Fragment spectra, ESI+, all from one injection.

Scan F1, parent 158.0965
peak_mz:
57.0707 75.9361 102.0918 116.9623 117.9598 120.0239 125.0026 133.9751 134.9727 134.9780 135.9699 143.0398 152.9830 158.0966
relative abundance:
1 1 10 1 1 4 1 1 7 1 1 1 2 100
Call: Fragments with one fitting formula: 57.0707 C4H9+. Eluted at 500 s.

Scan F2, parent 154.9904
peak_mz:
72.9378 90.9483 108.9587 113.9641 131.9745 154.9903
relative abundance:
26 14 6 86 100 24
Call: Reads as inorganic or metal-containing ion. Eluted at 507 s.

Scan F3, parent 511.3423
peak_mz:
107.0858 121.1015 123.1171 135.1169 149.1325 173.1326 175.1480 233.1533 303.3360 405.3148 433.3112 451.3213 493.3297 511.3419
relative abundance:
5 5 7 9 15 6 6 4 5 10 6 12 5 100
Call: Tentative composition C32H47O5+. Eluted at 519 s.
Peak formulas, by exact mass: 107.0858 C8H11+ | 121.1015 C9H13+ | 123.1171 C9H15+ | 135.1169 C10H15+ | 149.1325 C11H17+ | 173.1326 C13H17+ | 175.1480 C13H19+ | 433.3112 C30H41O2+ loss of C2H6O3 | 451.3213 C30H43O3+ loss of C2H4O2 | 511.3419 precursor

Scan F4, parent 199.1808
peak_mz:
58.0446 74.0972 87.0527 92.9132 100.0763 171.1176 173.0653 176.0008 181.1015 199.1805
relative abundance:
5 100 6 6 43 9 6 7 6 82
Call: Likely formula C11H22N2O ([M+H]+, ion C11H23N2O+). Eluted at 521 s.
Possible structures for C11H22N2O [M+H]+ (probability): 3-cyclohexyl-1,1-diethylurea, CCN(CC)C(=O)NC1CCCCC1: 0.43 | other: 0.57
Peak formulas, by exact mass: 74.0972 C4H12N+ loss of C7H11NO | 100.0763 C5H10NO+ loss of C6H13N | 199.1805 precursor

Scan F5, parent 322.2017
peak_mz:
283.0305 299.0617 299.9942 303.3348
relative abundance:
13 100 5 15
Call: Tentative composition C18H28NO4+. Much of the strong signal is not assigned to this ion. Eluted at 525 s.

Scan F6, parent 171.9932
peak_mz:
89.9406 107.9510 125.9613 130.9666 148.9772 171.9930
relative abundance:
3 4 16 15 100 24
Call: Reads as inorganic or metal-containing ion. Eluted at 529 s.

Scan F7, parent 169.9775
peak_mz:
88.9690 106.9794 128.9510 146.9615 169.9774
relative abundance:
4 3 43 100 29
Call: Reads as inorganic or metal-containing ion. Eluted at 533 s.

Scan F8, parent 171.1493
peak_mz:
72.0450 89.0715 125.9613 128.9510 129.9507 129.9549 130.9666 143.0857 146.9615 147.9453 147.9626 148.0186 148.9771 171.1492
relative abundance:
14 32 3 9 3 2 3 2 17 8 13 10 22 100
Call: [M+H]+ of C9H18N2O; best candidate, uncertain: 3-Cyclohexyl-1,1-dimethylurea, CN(C)C(=O)NC1CCCCC1. Eluted at 533 s.

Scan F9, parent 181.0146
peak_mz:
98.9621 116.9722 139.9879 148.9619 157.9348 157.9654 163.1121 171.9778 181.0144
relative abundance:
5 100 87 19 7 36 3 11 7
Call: Reads as inorganic or metal-containing ion. Eluted at 535 s.

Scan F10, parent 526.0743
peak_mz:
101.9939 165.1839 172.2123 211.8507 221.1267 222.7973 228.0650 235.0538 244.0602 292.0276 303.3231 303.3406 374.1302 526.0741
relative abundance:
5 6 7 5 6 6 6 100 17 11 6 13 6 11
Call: Unknown. Eluted at 536 s.

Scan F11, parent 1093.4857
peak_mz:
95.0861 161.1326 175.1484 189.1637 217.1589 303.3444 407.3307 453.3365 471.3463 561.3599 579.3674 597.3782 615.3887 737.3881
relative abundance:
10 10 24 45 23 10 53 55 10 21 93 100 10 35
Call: Fragments with one fitting formula: 161.1326 C12H17+, 95.0861 C7H11+. Eluted at 536 s.

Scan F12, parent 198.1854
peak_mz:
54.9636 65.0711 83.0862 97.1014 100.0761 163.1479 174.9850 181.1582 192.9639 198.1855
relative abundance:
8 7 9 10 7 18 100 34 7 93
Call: Tentative composition C12H24NO+. Eluted at 542 s.

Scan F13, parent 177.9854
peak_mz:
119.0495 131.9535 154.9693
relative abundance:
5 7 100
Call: Reads as inorganic or metal-containing ion. Eluted at 543 s.

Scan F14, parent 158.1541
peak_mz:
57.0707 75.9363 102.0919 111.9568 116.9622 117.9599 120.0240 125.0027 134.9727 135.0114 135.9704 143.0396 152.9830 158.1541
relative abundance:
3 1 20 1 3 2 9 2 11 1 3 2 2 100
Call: Likely formula C9H19NO ([M+H]+, ion C9H20NO+). Eluted at 544 s.

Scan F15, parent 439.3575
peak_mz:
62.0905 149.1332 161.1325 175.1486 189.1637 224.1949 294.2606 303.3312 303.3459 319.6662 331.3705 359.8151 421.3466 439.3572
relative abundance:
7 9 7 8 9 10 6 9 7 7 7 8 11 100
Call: Composition C30H47O2+; not identified further. Eluted at 544 s.

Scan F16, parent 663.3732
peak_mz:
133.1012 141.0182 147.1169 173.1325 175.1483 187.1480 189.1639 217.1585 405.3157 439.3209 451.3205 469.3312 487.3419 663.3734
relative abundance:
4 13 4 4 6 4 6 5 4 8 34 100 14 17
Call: Likely formula C36H54O11 ([M+H]+, ion C36H55O11+). Eluted at 546 s.

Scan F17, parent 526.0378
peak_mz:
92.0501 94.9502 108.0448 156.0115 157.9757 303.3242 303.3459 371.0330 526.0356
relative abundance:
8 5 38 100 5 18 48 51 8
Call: Fragments with one fitting formula: 108.0448 C6H6NO+, 92.0501 C6H6N+. Eluted at 554 s.

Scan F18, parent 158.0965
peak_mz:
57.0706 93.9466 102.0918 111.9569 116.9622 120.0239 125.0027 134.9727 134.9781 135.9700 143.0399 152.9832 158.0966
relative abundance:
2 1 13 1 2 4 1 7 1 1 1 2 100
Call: Fragments with one fitting formula: 57.0706 C4H9+. Eluted at 559 s.

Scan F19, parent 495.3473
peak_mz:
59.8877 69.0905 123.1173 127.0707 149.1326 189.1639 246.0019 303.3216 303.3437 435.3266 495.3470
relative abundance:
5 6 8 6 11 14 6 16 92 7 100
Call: Fragments with one fitting formula: 149.1326 C11H17+, 123.1173 C9H15+. Eluted at 561 s.

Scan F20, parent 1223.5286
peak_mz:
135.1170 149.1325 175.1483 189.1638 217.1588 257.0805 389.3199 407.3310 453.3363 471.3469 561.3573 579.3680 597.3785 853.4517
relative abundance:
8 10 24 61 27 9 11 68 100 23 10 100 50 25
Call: Fragments with one fitting formula: 149.1325 C11H17+, 135.1170 C10H15+. Eluted at 562 s.

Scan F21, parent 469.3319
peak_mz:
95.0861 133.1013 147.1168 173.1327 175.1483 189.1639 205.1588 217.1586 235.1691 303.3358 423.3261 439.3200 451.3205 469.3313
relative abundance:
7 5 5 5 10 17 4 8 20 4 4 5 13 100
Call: Composition C30H45O4+; not identified further. Class: Prenol lipids. Eluted at 562 s.
Peak formulas, by exact mass: 95.0861 C7H11+ | 133.1013 C10H13+ | 147.1168 C11H15+ | 173.1327 C13H17+ | 175.1483 C13H19+ | 189.1639 C14H21+ | 205.1588 C14H21O+ | 423.3261 C29H43O2+ loss of CH2O2 | 469.3313 precursor

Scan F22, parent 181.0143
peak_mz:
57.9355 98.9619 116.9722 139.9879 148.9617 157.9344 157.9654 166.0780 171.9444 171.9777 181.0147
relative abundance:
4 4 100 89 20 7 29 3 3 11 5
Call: Reads as inorganic or metal-containing ion. Eluted at 575 s.

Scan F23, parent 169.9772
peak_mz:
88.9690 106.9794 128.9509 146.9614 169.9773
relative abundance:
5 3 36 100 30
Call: Reads as inorganic or metal-containing ion. Eluted at 576 s.

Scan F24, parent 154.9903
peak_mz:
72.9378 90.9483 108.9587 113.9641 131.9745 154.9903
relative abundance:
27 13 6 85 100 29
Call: Reads as inorganic or metal-containing ion. Eluted at 583 s.

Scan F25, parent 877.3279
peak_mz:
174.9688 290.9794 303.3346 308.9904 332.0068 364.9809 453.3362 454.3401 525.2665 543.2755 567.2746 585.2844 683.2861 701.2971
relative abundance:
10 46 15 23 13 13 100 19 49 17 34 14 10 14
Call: Mass differences fit C6H8O6 to 701.2971. Eluted at 587 s.

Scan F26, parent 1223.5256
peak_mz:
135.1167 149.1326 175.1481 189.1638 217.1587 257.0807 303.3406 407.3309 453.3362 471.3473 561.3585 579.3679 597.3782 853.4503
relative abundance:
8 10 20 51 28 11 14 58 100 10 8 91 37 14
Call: Fragments with one fitting formula: 149.1326 C11H17+. Eluted at 588 s.

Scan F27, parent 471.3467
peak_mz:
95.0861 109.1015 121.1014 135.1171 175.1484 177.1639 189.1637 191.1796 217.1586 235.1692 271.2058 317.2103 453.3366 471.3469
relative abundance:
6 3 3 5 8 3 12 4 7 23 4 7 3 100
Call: Likely enoxolone, CC1(C(=O)O)CCC2(C)CCC3(C)C(=CC(=O)C4C5(C)CCC(O)C(C)(C)C5CCC43C)C2C1 (C30H46O4, [M+H]+). Class: Prenol lipids. Eluted at 590 s.
Possible structures for C30H46O4 [M+H]+ (probability): enoxolone, CC1(C(=O)O)CCC2(C)CCC3(C)C(=CC(=O)C4C5(C)CCC(O)C(C)(C)C5CCC43C)C2C1: 0.84 | other: 0.16
Peak formulas, by exact mass: 95.0861 C7H11+ | 109.1015 C8H13+ | 121.1014 C9H13+ | 135.1171 C10H15+ | 175.1484 C13H19+ | 177.1639 C13H21+ | 189.1637 C14H21+ | 191.1796 C14H23+ | 271.2058 C19H27O+ | 453.3366 C30H45O3+ loss of H2O | 471.3469 precursor

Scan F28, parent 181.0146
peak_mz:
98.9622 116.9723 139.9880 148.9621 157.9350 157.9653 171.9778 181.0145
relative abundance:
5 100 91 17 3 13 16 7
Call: Reads as inorganic or metal-containing ion. Eluted at 618 s.

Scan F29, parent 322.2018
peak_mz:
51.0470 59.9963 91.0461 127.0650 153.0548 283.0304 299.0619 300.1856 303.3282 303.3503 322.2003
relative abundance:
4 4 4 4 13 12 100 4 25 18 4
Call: Reads as siloxane background ion. Eluted at 618 s.

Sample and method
MS platform: Orbitrap QExactive HF
Preparation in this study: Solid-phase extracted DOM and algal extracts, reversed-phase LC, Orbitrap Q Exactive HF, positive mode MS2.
Run details: run type: pooled QC
Dataset: DOM Interlab-LCMS 2021 - lab15
Tags: DOM, Interlab Study
